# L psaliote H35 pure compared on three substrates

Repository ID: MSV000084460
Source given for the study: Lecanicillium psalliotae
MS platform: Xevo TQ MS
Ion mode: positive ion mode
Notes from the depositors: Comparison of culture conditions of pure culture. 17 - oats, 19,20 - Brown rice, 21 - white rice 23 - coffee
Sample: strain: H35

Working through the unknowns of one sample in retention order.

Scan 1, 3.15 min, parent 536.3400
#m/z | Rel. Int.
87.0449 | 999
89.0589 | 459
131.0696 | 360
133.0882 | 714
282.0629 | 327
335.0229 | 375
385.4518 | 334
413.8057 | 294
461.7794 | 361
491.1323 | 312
Small ions: 87.0449 C4H7O2+.

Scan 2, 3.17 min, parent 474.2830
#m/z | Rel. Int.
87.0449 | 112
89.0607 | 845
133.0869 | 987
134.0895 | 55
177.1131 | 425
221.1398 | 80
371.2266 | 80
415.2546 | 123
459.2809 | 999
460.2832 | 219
Small ions: 133.0869 C6H13O3+, 87.0449 C4H7O2+. Possible markers: 133.0869 (polyethylene glycol unit).

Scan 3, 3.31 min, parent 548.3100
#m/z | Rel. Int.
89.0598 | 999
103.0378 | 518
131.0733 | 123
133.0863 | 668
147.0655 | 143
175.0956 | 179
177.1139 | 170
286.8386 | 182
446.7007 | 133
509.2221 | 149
Small ions: 133.0863 C6H13O3+, 89.0598 C4H9O2+. Possible markers: 133.0863 (polyethylene glycol unit), 89.0598 (polyethylene glycol unit).

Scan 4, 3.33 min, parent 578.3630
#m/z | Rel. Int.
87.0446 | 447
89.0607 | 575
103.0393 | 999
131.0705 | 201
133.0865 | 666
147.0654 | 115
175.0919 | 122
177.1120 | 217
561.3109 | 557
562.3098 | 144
Small ions: 133.0865 C6H13O3+, 131.0705 C6H11O3+, 103.0393 C4H7O3+, 87.0446 C4H7O2+. Possible markers: 133.0865 (polyethylene glycol unit).

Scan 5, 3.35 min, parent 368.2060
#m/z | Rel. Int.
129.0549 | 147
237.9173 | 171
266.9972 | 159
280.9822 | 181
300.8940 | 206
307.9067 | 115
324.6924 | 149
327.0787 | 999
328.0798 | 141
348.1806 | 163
Small ions: 129.0549 C6H9O3+.

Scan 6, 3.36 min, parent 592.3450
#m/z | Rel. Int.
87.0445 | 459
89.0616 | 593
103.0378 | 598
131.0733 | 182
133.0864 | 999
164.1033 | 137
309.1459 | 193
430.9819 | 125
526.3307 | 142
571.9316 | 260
Small ions: 133.0864 C6H13O3+, 87.0445 C4H7O2+. Possible markers: 133.0864 (polyethylene glycol unit).

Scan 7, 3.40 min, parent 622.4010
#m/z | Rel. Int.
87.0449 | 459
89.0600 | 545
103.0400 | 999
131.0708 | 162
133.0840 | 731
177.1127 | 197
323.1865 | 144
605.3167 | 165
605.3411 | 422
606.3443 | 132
Small ions: 131.0708 C6H11O3+, 89.0600 C4H9O2+, 87.0449 C4H7O2+. Possible markers: 89.0600 (polyethylene glycol unit).

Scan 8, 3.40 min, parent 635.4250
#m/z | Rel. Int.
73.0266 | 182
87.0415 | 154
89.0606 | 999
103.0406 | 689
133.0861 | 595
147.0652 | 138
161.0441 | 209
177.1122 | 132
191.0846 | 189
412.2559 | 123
Small ions: 133.0861 C6H13O3+, 89.0606 C4H9O2+. Possible markers: 133.0861 (polyethylene glycol unit), 89.0606 (polyethylene glycol unit).

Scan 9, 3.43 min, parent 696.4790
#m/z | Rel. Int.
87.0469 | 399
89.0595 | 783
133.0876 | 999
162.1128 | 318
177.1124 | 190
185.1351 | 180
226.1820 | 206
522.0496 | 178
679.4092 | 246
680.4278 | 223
Small ions: 162.1128 C7H16NO3+, 89.0595 C4H9O2+. Possible markers: 89.0595 (polyethylene glycol unit).

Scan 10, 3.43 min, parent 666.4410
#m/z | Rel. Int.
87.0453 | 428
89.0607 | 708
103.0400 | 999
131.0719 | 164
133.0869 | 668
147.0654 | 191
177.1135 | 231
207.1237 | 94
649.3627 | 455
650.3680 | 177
Small ions: 133.0869 C6H13O3+. Possible markers: 133.0869 (polyethylene glycol unit).

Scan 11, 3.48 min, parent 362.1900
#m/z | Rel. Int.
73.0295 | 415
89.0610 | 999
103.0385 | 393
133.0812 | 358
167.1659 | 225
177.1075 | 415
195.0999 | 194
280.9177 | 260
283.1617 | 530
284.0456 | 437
Small ions: 103.0385 C4H7O3+.

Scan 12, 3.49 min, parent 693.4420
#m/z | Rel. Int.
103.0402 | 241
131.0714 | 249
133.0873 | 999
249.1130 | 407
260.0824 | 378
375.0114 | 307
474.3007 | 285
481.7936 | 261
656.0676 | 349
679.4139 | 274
Not annotated.

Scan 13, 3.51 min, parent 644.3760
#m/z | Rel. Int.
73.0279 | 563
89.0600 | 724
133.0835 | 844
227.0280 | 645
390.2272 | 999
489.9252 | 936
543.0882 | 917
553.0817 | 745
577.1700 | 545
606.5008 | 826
Small ions: 89.0600 C4H9O2+, 73.0279 C3H5O2+. Possible markers: 89.0600 (polyethylene glycol unit).

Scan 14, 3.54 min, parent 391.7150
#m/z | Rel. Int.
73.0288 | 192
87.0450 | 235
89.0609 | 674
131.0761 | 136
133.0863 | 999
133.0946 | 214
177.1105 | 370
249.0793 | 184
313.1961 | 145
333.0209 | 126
Small ions: 133.0863 C6H13O3+, 87.0450 C4H7O2+, 73.0288 C3H5O2+. Possible markers: 133.0863 (polyethylene glycol unit).

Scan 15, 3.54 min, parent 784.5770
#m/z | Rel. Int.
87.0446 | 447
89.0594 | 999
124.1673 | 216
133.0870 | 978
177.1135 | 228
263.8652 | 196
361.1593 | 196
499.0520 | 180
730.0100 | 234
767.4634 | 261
Small ions: 89.0594 C4H9O2+, 87.0446 C4H7O2+. Possible markers: 89.0594 (polyethylene glycol unit).

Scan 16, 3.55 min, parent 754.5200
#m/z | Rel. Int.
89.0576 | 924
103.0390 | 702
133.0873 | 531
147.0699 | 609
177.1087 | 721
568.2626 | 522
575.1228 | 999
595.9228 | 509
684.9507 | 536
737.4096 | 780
Small ions: 103.0390 C4H7O3+.

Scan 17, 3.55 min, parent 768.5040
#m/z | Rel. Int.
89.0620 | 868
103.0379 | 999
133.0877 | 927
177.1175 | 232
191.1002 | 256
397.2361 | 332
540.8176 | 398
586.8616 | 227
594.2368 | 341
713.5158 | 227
No annotation.

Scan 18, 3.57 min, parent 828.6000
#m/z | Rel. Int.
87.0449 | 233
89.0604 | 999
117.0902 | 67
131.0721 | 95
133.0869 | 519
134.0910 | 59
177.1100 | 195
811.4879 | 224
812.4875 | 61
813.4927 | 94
Small ions: 133.0869 C6H13O3+, 89.0604 C4H9O2+, 87.0449 C4H7O2+. Possible markers: 133.0869 (polyethylene glycol unit), 89.0604 (polyethylene glycol unit).

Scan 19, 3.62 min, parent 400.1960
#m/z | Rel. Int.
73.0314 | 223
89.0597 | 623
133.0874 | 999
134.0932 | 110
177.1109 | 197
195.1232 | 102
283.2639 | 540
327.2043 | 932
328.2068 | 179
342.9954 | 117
Best ion formula, uncertain: C19H30NO8+. This spectrum alone may not be enough to confirm it.

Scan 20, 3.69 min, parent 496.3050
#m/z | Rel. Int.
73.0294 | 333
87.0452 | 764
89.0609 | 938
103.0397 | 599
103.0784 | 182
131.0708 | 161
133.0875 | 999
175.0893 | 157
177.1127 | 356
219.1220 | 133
Small ions: 131.0708 C6H11O3+, 103.0397 C4H7O3+.

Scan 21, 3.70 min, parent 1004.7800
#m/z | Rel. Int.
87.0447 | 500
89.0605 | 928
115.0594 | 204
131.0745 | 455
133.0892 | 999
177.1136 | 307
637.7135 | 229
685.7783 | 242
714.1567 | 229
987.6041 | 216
Small ions: 89.0605 C4H9O2+, 87.0447 C4H7O2+. Possible markers: 89.0605 (polyethylene glycol unit).

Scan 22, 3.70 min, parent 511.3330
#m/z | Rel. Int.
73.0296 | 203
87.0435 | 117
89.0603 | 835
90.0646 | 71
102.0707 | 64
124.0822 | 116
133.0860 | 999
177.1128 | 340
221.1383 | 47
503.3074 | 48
Small ions: 89.0603 C4H9O2+, 87.0435 C4H7O2+. Possible markers: 89.0603 (polyethylene glycol unit).

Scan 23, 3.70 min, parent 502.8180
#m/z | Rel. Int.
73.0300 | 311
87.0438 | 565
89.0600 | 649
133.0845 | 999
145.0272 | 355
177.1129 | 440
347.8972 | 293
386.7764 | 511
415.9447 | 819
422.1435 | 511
Small ions: 89.0600 C4H9O2+, 87.0438 C4H7O2+. Possible markers: 89.0600 (polyethylene glycol unit).

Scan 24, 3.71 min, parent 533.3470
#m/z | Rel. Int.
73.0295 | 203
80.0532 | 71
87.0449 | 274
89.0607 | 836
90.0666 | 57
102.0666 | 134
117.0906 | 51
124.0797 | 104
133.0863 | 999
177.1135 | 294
Small ions: 133.0863 C6H13O3+, 87.0449 C4H7O2+. Possible markers: 133.0863 (polyethylene glycol unit).

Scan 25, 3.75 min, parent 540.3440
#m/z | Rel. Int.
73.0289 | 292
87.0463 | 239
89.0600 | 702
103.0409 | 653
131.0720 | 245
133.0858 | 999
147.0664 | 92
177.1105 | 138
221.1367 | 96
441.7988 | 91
Small ions: 89.0600 C4H9O2+, 73.0289 C3H5O2+. Possible markers: 89.0600 (polyethylene glycol unit).

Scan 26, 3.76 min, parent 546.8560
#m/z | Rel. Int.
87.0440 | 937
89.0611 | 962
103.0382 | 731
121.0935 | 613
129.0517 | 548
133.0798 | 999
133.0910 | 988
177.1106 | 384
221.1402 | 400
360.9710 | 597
Small ions: 87.0440 C4H7O2+.

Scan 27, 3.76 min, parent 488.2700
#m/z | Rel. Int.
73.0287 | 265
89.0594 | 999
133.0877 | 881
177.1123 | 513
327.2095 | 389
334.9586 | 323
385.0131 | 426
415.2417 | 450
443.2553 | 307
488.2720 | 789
Small ions: 89.0594 C4H9O2+, 73.0287 C3H5O2+. Possible markers: 89.0594 (polyethylene glycol unit).

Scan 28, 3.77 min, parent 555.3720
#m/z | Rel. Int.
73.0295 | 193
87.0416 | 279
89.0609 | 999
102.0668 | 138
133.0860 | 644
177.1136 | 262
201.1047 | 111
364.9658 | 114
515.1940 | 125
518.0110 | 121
Small ions: 133.0860 C6H13O3+. Possible markers: 133.0860 (polyethylene glycol unit).

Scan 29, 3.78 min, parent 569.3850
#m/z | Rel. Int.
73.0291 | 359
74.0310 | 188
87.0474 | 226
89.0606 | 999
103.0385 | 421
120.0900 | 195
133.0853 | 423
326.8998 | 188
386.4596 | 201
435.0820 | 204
Small ions: 103.0385 C4H7O3+, 89.0606 C4H9O2+, 73.0291 C3H5O2+. Possible markers: 89.0606 (polyethylene glycol unit).

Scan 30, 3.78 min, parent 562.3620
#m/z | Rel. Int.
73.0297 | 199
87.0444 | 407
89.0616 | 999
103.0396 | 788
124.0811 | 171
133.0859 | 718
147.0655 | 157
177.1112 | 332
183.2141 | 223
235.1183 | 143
Small ions: 103.0396 C4H7O3+, 87.0444 C4H7O2+.

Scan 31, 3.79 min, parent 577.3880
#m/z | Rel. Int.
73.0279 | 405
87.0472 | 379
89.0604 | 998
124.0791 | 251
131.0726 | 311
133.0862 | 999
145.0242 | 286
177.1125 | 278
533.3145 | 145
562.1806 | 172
Small ions: 133.0862 C6H13O3+, 89.0604 C4H9O2+, 73.0279 C3H5O2+. Possible markers: 133.0862 (polyethylene glycol unit), 89.0604 (polyethylene glycol unit).

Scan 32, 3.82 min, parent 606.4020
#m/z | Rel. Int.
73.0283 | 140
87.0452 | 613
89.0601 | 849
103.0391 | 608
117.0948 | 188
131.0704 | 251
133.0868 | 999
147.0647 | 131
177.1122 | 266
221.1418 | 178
Small ions: 133.0868 C6H13O3+, 131.0704 C6H11O3+, 103.0391 C4H7O3+, 89.0601 C4H9O2+, 73.0283 C3H5O2+. Possible markers: 133.0868 (polyethylene glycol unit), 89.0601 (polyethylene glycol unit).

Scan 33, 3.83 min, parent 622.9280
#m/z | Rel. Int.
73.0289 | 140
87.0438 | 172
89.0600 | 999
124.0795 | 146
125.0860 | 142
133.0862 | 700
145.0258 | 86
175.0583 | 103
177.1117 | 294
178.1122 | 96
Small ions: 133.0862 C6H13O3+, 89.0600 C4H9O2+, 87.0438 C4H7O2+, 73.0289 C3H5O2+. Possible markers: 133.0862 (polyethylene glycol unit), 89.0600 (polyethylene glycol unit).

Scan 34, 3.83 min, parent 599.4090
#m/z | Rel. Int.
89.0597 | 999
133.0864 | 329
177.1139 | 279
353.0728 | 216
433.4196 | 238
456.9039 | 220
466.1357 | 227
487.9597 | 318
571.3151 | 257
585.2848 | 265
Small ions: 133.0864 C6H13O3+, 89.0597 C4H9O2+. Possible markers: 133.0864 (polyethylene glycol unit), 89.0597 (polyethylene glycol unit).
